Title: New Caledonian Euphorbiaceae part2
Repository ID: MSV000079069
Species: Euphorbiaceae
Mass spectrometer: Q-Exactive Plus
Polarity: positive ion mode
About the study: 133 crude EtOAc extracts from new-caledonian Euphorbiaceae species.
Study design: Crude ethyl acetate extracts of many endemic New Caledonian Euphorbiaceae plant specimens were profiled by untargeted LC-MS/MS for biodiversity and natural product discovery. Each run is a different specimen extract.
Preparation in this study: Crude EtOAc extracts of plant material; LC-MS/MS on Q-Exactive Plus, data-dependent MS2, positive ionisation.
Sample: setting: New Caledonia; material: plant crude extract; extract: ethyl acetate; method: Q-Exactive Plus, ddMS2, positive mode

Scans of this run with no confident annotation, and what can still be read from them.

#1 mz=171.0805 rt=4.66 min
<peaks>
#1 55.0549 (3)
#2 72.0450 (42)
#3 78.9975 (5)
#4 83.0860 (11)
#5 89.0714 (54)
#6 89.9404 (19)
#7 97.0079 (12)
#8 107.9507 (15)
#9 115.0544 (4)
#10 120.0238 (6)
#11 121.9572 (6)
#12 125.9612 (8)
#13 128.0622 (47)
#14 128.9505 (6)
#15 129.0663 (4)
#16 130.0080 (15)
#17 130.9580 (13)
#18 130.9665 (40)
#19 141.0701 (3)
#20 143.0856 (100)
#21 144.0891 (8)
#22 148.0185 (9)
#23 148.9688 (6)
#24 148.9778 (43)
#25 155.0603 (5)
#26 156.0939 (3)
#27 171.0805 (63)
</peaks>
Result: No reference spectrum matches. Formula: undetermined. Fragments with one fitting formula: 143.0856 C11H11+, 83.0860 C6H11+.

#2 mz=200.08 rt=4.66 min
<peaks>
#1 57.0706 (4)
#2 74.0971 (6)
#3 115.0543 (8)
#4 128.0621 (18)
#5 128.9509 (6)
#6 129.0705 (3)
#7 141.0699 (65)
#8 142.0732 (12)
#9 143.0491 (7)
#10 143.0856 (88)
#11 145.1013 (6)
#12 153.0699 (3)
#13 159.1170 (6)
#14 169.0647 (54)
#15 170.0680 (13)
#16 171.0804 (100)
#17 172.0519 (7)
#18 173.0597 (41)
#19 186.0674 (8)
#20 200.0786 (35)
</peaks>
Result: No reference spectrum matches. Formula: undetermined. Fragments with one fitting formula: 145.1013 C11H13+, 143.0491 C10H7O+, 115.0543 C9H7+.

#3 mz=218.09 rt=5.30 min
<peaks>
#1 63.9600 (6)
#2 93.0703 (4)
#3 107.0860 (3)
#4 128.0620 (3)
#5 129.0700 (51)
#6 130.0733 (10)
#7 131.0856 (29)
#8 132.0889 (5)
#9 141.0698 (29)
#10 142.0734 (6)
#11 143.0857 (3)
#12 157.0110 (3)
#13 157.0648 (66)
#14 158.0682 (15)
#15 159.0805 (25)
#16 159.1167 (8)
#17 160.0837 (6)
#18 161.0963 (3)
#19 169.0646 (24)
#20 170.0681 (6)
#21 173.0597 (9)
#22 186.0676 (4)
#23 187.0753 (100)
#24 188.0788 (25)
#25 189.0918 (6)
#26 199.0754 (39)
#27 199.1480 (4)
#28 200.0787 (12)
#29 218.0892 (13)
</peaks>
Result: Ion formula probably C13H13O3+. The selected precursor is its M+1 isotope peak.

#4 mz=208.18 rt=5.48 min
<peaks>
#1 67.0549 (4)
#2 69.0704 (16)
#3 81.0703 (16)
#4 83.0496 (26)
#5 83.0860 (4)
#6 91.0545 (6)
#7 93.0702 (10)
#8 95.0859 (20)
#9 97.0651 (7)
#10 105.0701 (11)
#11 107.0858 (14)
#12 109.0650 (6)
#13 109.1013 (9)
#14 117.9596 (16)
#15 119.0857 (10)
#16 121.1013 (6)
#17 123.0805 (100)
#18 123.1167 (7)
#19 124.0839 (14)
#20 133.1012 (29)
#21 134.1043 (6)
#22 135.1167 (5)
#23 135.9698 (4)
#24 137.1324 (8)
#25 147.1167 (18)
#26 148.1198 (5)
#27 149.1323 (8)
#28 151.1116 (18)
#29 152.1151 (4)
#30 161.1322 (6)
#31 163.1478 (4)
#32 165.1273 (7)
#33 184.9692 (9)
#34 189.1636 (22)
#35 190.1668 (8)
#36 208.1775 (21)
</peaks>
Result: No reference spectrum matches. Formula: undetermined. Fragments with one fitting formula: 149.1323 C11H17+, 147.1167 C11H15+, 137.1324 C10H17+, 123.1167 C9H15+, 119.0857 C9H11+, 109.1013 C8H13+, 107.0858 C8H11+, 105.0701 C8H9+, 95.0859 C7H11+, 93.0702 C7H9+, 91.0545 C7H7+, 81.0703 C6H9+, 69.0704 C5H9+.

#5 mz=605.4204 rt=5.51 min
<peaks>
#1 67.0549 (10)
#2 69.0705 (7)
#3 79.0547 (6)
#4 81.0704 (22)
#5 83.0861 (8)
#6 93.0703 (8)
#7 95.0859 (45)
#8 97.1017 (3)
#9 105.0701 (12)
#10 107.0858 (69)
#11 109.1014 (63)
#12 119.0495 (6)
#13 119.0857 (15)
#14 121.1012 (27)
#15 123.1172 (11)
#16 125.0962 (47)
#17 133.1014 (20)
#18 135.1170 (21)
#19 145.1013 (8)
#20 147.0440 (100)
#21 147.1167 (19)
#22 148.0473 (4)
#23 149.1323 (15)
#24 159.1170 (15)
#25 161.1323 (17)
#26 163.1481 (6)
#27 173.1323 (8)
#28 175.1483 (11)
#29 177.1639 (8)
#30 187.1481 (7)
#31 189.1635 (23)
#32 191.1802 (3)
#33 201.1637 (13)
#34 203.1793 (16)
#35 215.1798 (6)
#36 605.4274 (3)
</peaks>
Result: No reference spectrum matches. Formula: undetermined. Fragments with one fitting formula: 163.1481 C12H19+, 161.1323 C12H17+, 159.1170 C12H15+, 149.1323 C11H17+, 147.1167 C11H15+, 145.1013 C11H13+, 135.1170 C10H15+, 125.0962 C8H13O+, 123.1172 C9H15+, 119.0857 C9H11+, 109.1014 C8H13+, 107.0858 C8H11+, 105.0701 C8H9+, 95.0859 C7H11+, 93.0703 C7H9+, 83.0861 C6H11+, 81.0704 C6H9+, 79.0547 C6H7+.

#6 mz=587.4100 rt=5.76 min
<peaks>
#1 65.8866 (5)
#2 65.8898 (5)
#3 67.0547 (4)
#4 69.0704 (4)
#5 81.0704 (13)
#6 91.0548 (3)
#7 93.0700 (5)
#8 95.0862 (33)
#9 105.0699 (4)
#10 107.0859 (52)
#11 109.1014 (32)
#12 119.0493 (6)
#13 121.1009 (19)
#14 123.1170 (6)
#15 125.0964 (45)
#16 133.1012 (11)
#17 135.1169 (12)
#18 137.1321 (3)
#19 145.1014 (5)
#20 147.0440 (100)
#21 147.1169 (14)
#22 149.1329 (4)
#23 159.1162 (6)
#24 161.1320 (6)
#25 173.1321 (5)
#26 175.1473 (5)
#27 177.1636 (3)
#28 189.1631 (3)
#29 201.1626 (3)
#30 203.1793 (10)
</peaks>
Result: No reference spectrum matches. Formula: undetermined. Fragments with one fitting formula: 147.1169 C11H15+, 135.1169 C10H15+, 125.0964 C8H13O+, 123.1170 C9H15+, 109.1014 C8H13+, 107.0859 C8H11+, 81.0704 C6H9+.

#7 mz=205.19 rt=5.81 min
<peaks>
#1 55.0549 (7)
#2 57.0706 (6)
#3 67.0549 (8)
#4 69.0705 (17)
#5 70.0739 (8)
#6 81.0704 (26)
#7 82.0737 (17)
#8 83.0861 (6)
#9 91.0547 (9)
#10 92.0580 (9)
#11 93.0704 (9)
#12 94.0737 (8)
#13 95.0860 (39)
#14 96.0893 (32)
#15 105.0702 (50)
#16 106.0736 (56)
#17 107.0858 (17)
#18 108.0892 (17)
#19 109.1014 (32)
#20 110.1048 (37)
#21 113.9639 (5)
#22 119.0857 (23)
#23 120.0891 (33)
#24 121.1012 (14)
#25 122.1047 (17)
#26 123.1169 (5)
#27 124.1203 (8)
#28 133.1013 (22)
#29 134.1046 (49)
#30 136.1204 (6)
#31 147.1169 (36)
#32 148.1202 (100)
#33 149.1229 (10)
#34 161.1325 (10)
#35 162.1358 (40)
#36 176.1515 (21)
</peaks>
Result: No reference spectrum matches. Formula: undetermined.

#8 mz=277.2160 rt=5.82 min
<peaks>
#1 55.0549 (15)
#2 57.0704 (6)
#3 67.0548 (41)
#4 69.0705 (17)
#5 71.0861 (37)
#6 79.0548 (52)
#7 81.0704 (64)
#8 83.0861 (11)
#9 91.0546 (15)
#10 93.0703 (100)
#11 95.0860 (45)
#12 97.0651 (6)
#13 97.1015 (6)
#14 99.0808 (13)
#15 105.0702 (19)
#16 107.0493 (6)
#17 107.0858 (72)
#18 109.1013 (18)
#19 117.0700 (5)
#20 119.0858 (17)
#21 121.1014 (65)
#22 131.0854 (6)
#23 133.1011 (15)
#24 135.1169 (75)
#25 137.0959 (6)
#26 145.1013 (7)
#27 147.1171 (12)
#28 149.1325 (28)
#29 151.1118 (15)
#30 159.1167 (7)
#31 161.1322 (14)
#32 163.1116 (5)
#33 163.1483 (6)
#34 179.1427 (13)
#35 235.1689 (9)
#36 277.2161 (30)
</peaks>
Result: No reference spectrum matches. Formula: undetermined. Fragments with one fitting formula: 163.1483 C12H19+, 163.1116 C11H15O+, 159.1167 C12H15+, 151.1118 C10H15O+, 149.1325 C11H17+, 147.1171 C11H15+, 145.1013 C11H13+, 137.0959 C9H13O+, 135.1169 C10H15+, 131.0854 C10H11+, 119.0858 C9H11+, 117.0700 C9H9+, 109.1013 C8H13+, 107.0858 C8H11+, 107.0493 C7H7O+, 105.0702 C8H9+, 99.0808 C6H11O+, 97.1015 C7H13+, 97.0651 C6H9O+, 95.0860 C7H11+, 93.0703 C7H9+, 91.0546 C7H7+, 83.0861 C6H11+, 81.0704 C6H9+, 79.0548 C6H7+, 57.0704 C4H9+. Possible markers: 91.0546 (benzyl or tropylium).

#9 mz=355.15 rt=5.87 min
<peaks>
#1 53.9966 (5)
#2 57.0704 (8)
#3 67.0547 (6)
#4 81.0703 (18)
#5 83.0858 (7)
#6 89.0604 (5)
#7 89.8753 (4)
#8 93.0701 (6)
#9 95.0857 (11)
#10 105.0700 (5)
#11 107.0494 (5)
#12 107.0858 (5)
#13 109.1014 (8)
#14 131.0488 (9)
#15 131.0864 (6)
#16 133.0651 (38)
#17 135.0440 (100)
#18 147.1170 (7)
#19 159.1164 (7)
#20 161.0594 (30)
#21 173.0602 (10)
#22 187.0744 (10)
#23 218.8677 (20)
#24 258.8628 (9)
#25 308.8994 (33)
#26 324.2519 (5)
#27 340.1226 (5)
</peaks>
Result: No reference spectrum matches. Formula: undetermined. Fragments with one fitting formula: 147.1170 C11H15+, 109.1014 C8H13+, 107.0494 C7H7O+, 105.0700 C8H9+, 95.0857 C7H11+, 93.0701 C7H9+, 83.0858 C6H11+, 81.0703 C6H9+, 67.0547 C5H7+, 57.0704 C4H9+.

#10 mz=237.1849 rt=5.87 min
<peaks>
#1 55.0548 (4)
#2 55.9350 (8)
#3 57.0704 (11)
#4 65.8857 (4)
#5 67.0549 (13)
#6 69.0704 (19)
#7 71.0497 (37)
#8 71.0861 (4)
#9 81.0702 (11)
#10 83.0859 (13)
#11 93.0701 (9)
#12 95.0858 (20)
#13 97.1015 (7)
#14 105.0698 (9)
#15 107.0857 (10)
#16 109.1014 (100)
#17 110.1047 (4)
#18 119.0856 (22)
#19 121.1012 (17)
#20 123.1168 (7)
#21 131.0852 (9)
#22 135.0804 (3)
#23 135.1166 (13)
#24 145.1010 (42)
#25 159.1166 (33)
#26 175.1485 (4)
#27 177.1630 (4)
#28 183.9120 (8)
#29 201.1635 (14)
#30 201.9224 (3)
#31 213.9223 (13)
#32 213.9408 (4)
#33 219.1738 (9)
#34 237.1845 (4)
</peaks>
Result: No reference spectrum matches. Formula: undetermined. Fragments with one fitting formula: 123.1168 C9H15+, 119.0856 C9H11+, 109.1014 C8H13+, 107.0857 C8H11+, 105.0698 C8H9+, 97.1015 C7H13+, 95.0858 C7H11+, 93.0701 C7H9+, 83.0859 C6H11+, 81.0702 C6H9+, 71.0497 C4H7O+, 69.0704 C5H9+, 57.0704 C4H9+.

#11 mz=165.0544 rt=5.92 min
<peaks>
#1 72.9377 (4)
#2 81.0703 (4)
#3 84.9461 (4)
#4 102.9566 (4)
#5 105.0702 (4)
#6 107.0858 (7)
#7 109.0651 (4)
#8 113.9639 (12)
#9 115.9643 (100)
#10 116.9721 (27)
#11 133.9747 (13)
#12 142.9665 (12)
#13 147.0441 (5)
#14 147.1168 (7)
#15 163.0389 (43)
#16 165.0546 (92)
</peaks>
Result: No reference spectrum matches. Formula: undetermined.

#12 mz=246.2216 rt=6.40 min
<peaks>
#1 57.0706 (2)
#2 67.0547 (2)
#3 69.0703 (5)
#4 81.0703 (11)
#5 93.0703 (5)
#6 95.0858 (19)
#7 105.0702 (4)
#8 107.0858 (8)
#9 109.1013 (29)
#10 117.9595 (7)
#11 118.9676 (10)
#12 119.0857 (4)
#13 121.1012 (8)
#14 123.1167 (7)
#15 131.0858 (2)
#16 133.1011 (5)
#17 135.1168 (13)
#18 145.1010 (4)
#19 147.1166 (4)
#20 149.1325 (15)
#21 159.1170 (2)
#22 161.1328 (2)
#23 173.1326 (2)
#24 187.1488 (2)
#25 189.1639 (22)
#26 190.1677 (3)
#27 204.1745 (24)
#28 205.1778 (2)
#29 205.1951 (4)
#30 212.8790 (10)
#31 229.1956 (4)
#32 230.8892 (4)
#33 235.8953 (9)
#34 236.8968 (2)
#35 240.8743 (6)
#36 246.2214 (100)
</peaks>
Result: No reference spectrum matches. Formula: undetermined. Fragments with one fitting formula: 173.1326 C13H17+, 161.1328 C12H17+, 159.1170 C12H15+, 149.1325 C11H17+, 147.1166 C11H15+, 145.1010 C11H13+, 135.1168 C10H15+, 131.0858 C10H11+, 123.1167 C9H15+, 119.0857 C9H11+, 109.1013 C8H13+, 107.0858 C8H11+, 105.0702 C8H9+, 95.0858 C7H11+, 93.0703 C7H9+, 81.0703 C6H9+, 69.0703 C5H9+, 67.0547 C5H7+.

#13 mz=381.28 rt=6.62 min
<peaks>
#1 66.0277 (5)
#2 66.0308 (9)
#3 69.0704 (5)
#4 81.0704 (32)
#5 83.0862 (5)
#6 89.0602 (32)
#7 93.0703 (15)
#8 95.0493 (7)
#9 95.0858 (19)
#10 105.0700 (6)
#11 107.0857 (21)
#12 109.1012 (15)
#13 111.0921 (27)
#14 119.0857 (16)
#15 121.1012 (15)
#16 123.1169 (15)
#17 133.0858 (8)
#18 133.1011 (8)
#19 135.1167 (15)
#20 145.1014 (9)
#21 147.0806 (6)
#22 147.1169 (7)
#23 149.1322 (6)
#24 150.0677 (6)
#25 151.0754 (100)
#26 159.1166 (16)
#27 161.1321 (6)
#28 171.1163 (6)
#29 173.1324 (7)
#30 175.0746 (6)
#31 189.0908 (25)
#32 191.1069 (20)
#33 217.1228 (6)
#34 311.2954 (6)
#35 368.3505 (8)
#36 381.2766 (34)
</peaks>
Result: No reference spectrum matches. Formula: undetermined. Fragments with one fitting formula: 173.1324 C13H17+, 147.1169 C11H15+, 145.1014 C11H13+, 135.1167 C10H15+, 123.1169 C9H15+, 119.0857 C9H11+, 111.0921 C6H11N2+, 109.1012 C8H13+, 107.0857 C8H11+, 105.0700 C8H9+, 95.0858 C7H11+, 95.0493 C6H7O+, 93.0703 C7H9+, 89.0602 C4H9O2+, 81.0704 C6H9+, 69.0704 C5H9+. Possible markers: 89.0602 (polyethylene glycol unit).

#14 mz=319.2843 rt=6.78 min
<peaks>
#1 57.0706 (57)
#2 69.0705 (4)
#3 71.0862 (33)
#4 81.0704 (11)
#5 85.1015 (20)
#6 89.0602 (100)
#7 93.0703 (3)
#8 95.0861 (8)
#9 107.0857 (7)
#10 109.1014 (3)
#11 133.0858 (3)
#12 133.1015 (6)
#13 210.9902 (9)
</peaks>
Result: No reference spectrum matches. Formula: undetermined. Fragments with one fitting formula: 107.0857 C8H11+, 95.0861 C7H11+, 89.0602 C4H9O2+, 85.1015 C6H13+, 81.0704 C6H9+. Possible markers: 89.0602 (polyethylene glycol unit).

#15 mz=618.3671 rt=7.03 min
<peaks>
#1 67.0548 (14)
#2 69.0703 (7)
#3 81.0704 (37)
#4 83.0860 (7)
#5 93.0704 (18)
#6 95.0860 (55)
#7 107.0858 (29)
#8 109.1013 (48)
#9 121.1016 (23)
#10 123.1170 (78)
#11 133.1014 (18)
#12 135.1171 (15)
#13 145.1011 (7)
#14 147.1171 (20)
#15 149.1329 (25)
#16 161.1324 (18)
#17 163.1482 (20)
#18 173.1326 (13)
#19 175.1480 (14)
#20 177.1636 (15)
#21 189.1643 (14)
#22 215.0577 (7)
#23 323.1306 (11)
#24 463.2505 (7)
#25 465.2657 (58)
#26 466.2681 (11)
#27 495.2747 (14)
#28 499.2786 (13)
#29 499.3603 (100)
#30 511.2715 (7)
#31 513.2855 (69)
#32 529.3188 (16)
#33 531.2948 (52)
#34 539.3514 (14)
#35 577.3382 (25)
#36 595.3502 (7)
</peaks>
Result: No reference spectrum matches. Formula: undetermined. Fragments with one fitting formula: 173.1326 C13H17+, 163.1482 C12H19+, 161.1324 C12H17+, 149.1329 C11H17+, 147.1171 C11H15+, 145.1011 C11H13+, 135.1171 C10H15+, 123.1170 C9H15+, 109.1013 C8H13+, 107.0858 C8H11+, 95.0860 C7H11+, 93.0704 C7H9+, 83.0860 C6H11+, 81.0704 C6H9+, 69.0703 C5H9+.
